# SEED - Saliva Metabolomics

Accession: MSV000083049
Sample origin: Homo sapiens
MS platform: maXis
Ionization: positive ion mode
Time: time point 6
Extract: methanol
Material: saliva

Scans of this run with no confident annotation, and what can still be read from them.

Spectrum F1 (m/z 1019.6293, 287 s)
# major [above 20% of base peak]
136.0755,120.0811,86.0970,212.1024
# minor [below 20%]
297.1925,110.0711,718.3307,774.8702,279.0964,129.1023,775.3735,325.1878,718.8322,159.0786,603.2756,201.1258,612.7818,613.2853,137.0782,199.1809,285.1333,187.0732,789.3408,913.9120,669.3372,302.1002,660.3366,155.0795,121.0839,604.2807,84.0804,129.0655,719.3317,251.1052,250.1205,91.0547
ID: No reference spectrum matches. No formula scored well. By mass alone: 129.1023 C6H13N2O+, 120.0811 C8H10N+, 86.0970 C5H12N+.

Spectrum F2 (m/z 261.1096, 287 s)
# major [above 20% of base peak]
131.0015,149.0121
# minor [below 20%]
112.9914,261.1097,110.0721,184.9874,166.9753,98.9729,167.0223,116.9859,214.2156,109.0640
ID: Probably not a sample metabolite as such: calcium adduct ion, CaC7H22N2O4Na+.

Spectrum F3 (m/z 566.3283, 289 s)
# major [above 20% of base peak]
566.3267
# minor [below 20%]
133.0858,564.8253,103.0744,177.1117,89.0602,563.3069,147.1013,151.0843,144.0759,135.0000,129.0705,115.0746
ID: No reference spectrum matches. No formula scored well. By mass alone: 133.0858 C6H13O3+, 129.0705 C10H9+, 89.0602 C4H9O2+.

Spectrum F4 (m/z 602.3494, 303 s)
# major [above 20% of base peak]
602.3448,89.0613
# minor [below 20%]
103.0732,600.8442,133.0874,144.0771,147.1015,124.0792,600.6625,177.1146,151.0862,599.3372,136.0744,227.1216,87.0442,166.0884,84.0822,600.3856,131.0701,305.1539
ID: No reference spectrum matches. No formula scored well. By mass alone: 147.1015 C7H15O3+, 144.0771 C5H10N3O2+, 87.0442 C4H7O2+.

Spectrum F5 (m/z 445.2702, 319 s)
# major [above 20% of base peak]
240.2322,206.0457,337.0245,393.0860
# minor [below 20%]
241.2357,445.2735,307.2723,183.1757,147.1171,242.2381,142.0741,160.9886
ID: Ion formula probably C20H42N2NaO5S+. This scan alone may not settle the call.

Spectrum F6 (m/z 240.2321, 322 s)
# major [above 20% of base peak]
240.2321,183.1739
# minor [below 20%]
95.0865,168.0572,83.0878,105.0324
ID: Ion formula C15H30NO+; adduct and structure open. Possibly formed in the source.

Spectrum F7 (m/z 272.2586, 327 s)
# major [above 20% of base peak]
254.2487 [C16H32NO+ (loss of H2O)],100.0752 [C5H10NO+ (loss of C11H24O)]
# minor [below 20%]
272.2567 [C16H34NO2+ (precursor)],255.2496,256.2604,86.0620,70.0643,88.0773,154.9431,95.0854 [C7H11+ (loss of C9H23NO2)],102.0934,149.0116
ID: Likely formula C16H33NO2 ([M+H]+, ion C16H34NO2+). This scan alone may not settle the call.
Structure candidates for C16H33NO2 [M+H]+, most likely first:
  2-(Dodecyldimethylammonio)acetate, CCCCCCCCCCCC[N+](C)(C)CC(=O)[O-], p=0.29
  not listed, p=0.71

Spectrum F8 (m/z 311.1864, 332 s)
# major [above 20% of base peak]
209.1184 [C12H17O3+ (loss of C5H10O2)],153.0547 [C8H9O3+ (loss of C9H18O2)],237.1115
# minor [below 20%]
191.1063 [C12H15O2+ (loss of C5H12O3)],111.0441 [C6H7O2+],210.1201,181.1218,125.0596 [C7H9O2+ (loss of C10H18O3)],83.0511,109.0670,163.1141,109.0290,192.1072,137.0233,154.0603,121.1060,198.9884,131.0016,149.0598
ID: Ion formula probably C17H27O5+. This scan alone may not settle the call.

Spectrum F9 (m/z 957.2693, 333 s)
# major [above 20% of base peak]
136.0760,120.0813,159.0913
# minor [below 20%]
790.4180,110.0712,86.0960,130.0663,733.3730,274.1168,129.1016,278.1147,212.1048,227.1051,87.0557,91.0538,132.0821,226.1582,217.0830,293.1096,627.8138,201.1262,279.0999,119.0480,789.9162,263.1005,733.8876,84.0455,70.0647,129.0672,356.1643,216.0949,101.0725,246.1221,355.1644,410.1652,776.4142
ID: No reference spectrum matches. No formula scored well. By mass alone: 136.0760 C8H10NO+, 120.0813 C8H10N+, 110.0712 C5H8N3+, 87.0557 C3H7N2O+.

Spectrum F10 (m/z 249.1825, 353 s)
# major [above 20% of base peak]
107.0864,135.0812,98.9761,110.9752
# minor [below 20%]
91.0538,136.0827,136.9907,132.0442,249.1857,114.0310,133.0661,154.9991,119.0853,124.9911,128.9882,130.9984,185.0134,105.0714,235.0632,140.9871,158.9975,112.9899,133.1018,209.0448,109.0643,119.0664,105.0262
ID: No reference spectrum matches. No formula scored well.

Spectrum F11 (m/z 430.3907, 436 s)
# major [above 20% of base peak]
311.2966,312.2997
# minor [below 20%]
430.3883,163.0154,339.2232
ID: Ion formula probably C25H52NO4+.

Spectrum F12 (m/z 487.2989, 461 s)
# major [above 20% of base peak]
375.1734 [C21H28O4P+ (loss of C8H16)],319.1115,263.0479 [C13H12O4P+],376.1776
# minor [below 20%]
320.1144,431.2366 [C25H36O4P+ (loss of C4H8)],264.0512,432.2423,487.2962 [C29H44O4P+ (precursor)],377.1802,393.1817,321.1182,147.1179
ID: Tentatively CC(C)(C)c1cc2c(c(C(C)(C)C)c1)OP(=O)(O)Oc1c(cc(C(C)(C)C)cc1C(C)(C)C)C2 (C29H43O4P, [M+H]+). Class: Organic phosphoric acids and derivatives.
Structure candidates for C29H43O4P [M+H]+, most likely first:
  CC(C)(C)c1cc2c(c(C(C)(C)C)c1)OP(=O)(O)Oc1c(cc(C(C)(C)C)cc1C(C)(C)C)C2, p=0.58
  not listed, p=0.42

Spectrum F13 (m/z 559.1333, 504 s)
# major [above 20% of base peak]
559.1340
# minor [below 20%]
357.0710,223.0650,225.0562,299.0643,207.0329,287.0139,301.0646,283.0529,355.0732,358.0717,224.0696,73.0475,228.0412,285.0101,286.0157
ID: Reads as siloxane background ion. This scan alone may not settle the call.

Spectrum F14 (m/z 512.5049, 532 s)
# major [above 20% of base peak]
256.2652 [C16H34NO+],512.5078 [C32H66NO3+ (precursor)],283.2656
# minor [below 20%]
284.2697,257.2681,274.2759,311.2970,88.0767 [C4H10NO+],228.2320 [C14H30NO+],285.2690,102.0904
ID: Ion formula C32H66NO3+; adduct and structure open. This scan alone may not settle the call.

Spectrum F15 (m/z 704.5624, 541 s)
# major [above 20% of base peak]
184.0743 [C5H15NO4P+],563.5461,564.5421,339.2875
# minor [below 20%]
308.2954 [C20H38NO+],603.5341,606.5557,266.2898,265.2501,283.2802,565.5426,85.1037,309.3006
ID: Ion formula probably C39H79NO7P+. This scan alone may not settle the call.

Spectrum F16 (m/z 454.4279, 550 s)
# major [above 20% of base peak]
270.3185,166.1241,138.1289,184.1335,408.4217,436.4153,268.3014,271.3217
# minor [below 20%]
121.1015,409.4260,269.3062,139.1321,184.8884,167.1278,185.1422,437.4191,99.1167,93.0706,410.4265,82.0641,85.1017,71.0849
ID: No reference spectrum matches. No formula scored well. Mass differences fit CH2O2 to 408.4217. By mass alone: 121.1015 C9H13+, 99.1167 C7H15+, 93.0706 C7H9+.
